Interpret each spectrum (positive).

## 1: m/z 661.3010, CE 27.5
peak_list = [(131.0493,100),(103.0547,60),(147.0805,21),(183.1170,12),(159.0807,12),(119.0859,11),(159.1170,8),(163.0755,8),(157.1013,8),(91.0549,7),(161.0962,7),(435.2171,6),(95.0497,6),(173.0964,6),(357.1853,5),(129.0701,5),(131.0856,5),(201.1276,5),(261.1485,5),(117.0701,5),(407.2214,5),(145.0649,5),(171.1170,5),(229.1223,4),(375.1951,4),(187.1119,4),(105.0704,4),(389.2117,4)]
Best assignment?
Ion C38H45O10+, likely [M+H]+ of C38H44O10; structure open.
Annotated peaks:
- 91.0549 C7H7+
- 95.0497 C6H7O+
- 103.0547 C8H7+
- 105.0704 C8H9+
- 117.0701 C9H9+
- 119.0859 C9H11+
- 129.0701 C10H9+
- 131.0493 C9H7O+
- 131.0856 C10H11+
- 145.0649 C10H9O+
- 147.0805 C10H11O+
- 157.1013 C12H13+
- 159.0807 C11H11O+
- 159.1170 C12H15+
- 161.0962 C11H13O+
- 163.0755 C10H11O2+
- 171.1170 C13H15+
- 173.0964 C12H13O+
- 183.1170 C14H15+
- 187.1119 C13H15O+
- 201.1276 C14H17O+
- 229.1223 C15H17O2+
- 261.1485 C16H21O3+
- 357.1853 C25H25O2+
- 389.2117 C26H29O3+
- 407.2214 C26H31O4+
- 435.2171 C27H31O5+

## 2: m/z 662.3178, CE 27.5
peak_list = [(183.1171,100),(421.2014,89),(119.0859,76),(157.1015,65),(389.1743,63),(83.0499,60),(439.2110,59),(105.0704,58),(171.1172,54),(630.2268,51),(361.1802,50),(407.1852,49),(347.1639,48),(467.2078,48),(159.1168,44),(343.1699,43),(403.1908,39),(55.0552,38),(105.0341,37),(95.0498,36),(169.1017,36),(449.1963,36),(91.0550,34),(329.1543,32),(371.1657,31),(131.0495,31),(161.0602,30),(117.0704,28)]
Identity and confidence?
Fragments with one fitting formula: 171.1172 C13H15+, 169.1017 C13H13+, 159.1168 C12H15+, 157.1015 C12H13+, 119.0859 C9H11+, 117.0704 C9H9+, 105.0704 C8H9+, 95.0498 C6H7O+, 83.0499 C5H7O+.

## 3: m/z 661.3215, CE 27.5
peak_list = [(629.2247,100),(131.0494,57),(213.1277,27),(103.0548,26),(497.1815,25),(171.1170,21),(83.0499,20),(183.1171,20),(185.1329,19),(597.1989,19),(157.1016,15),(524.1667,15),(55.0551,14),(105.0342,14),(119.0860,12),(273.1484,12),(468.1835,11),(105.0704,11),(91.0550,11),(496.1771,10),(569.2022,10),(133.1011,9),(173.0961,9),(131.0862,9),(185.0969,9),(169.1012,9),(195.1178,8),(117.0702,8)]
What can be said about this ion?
Fragments with one fitting formula: 171.1170 C13H15+, 169.1012 C13H13+, 157.1016 C12H13+, 133.1011 C10H13+, 131.0862 C10H11+, 119.0860 C9H11+, 117.0702 C9H9+, 105.0704 C8H9+, 103.0548 C8H7+, 91.0550 C7H7+, 83.0499 C5H7O+.

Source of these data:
Species named by the depositors: Melia azedarach
Mass spectrometer: Q Exactive
Study: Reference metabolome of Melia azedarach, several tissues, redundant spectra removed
